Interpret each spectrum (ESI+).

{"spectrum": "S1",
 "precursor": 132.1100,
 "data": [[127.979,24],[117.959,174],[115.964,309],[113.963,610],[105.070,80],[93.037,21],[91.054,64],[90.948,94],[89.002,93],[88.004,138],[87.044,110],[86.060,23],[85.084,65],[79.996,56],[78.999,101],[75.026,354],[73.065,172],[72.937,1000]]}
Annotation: Tentative composition C7H15O2+. What was isolated is the M+1 isotope of that ion. Eluted at 298 s.

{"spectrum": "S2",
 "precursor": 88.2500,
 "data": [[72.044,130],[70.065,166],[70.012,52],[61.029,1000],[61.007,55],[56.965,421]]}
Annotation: Unassigned. Eluted at 302 s.

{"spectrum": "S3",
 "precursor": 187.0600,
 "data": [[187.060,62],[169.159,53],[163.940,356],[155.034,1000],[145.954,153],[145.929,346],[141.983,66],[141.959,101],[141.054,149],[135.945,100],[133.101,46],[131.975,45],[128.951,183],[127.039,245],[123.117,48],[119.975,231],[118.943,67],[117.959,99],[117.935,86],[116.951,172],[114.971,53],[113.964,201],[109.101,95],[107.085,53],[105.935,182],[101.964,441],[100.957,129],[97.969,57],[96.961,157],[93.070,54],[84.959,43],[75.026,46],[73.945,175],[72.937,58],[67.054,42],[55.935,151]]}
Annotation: C8H11O5+; most likely C8H10O5 as [M+H]+. No structure assigned. Much of the strong signal is not assigned to this ion. Eluted at 313 s.

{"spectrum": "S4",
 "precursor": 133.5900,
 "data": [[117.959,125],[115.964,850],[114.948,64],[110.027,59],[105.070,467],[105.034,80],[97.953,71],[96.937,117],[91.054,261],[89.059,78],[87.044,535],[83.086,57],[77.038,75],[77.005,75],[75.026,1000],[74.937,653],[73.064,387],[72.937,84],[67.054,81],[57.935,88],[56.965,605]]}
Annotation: No annotation. Eluted at 342 s.

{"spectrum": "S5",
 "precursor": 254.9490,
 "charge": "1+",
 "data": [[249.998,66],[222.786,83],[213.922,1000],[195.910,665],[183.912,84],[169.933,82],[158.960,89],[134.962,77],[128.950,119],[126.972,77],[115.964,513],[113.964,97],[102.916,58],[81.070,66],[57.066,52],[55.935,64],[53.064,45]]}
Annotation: Reads as inorganic or metal-containing ion. Estimated probability 0.80. Eluted at 353 s.

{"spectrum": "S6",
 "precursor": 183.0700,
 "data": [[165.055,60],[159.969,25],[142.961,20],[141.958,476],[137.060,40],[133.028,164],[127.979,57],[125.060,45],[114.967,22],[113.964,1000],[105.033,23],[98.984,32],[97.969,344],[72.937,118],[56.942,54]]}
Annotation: Reads as iron adduct ion (FeC8H17N+). Estimated probability 0.60. Eluted at 376 s.

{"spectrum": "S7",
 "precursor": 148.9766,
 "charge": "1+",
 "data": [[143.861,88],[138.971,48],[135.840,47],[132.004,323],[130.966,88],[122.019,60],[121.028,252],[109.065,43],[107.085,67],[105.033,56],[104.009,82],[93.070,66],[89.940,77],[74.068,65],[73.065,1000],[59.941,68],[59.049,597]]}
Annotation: Not annotated. Eluted at 383 s.

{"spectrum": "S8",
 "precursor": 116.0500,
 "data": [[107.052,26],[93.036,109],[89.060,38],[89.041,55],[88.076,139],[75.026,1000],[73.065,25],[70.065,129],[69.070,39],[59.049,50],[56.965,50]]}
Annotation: No annotation. Eluted at 385 s.

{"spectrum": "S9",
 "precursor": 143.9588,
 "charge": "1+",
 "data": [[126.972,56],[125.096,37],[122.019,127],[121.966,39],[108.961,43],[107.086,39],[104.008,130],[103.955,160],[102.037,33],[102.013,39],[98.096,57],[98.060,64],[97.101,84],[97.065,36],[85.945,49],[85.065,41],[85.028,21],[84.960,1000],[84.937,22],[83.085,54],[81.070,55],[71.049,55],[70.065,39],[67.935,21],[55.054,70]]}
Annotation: No annotation. Eluted at 422 s.

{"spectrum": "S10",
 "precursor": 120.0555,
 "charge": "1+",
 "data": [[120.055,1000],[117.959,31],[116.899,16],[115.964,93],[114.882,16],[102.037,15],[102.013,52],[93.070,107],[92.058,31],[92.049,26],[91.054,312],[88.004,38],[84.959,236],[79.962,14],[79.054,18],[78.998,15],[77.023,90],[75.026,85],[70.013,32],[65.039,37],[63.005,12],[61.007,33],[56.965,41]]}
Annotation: Tentative composition C6H6N3+. This spectrum alone may not be enough to confirm it. Eluted at 424 s.

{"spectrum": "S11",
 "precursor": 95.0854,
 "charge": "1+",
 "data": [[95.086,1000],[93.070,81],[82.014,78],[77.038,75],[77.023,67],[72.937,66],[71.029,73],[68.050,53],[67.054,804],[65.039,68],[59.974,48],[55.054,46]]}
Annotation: Composition C7H11+; not identified further. This scan alone may not settle the call. Estimated probability 0.94. Eluted at 455 s.
Peak formulas, by exact mass: 55.054 = C4H7+ loss of C3H4 | 65.039 = C5H5+ loss of C2H6 | 67.054 = C5H7+ loss of C2H4 | 95.086 = precursor

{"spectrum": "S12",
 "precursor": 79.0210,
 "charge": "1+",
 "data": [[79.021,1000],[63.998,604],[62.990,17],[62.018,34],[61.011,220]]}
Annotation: [M+H]+ of C2H6OS; probably Dimethyl sulfoxide, C[S+](C)[O-] or a near isomer. Estimated probability 0.87. Eluted at 457 s.
Peak formulas, by exact mass: 61.011 = C2H5S+ loss of H2O | 79.021 = precursor
Structure candidates for C2H6OS [M+H]+, most likely first: Dimethyl sulfoxide, C[S+](C)[O-]: 45% | none of these: 55%

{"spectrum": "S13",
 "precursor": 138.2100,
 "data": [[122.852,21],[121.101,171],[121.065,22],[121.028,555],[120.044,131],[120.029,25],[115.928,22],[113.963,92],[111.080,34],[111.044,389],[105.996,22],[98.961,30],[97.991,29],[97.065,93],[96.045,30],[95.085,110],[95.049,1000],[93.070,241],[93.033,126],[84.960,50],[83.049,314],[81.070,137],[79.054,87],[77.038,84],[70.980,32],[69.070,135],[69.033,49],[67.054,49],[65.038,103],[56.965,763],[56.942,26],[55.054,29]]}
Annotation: No confident match or formula. Eluted at 458 s.

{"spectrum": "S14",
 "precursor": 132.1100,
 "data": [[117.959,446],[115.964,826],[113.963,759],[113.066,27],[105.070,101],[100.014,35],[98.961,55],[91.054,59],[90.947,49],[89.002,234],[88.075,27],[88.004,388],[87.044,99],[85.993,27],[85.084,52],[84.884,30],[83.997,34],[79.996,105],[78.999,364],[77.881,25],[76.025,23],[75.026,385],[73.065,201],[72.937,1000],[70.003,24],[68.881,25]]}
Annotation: Tentative composition C7H15O2+. What was isolated is the M+1 isotope of that ion. Eluted at 458 s.

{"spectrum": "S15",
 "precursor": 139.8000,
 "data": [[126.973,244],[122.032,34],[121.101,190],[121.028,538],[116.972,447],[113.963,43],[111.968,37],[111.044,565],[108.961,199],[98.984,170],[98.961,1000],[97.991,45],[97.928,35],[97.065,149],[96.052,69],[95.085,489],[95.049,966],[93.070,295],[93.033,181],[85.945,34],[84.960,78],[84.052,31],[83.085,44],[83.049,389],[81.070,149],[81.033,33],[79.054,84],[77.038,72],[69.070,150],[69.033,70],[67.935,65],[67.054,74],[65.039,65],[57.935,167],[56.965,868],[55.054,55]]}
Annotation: No annotation. Eluted at 458 s.

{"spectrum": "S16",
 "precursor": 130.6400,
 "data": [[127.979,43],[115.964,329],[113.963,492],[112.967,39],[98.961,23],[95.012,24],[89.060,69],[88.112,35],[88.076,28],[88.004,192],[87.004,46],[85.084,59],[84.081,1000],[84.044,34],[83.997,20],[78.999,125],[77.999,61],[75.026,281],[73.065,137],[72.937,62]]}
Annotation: No annotation. Eluted at 458 s.

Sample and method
The study covers: Bacteria, Fungi
Instrument: Q Exactive Plus
Study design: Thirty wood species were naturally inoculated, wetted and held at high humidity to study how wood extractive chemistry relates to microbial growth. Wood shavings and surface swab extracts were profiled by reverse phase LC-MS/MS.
Extract: 50% methanol soak
Method: reverse phase LC-MS/MS, Q Exactive Plus
Material: wood shavings extract
Study: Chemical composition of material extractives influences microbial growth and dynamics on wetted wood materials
Keywords: metabolomics, built environment, wood
Repository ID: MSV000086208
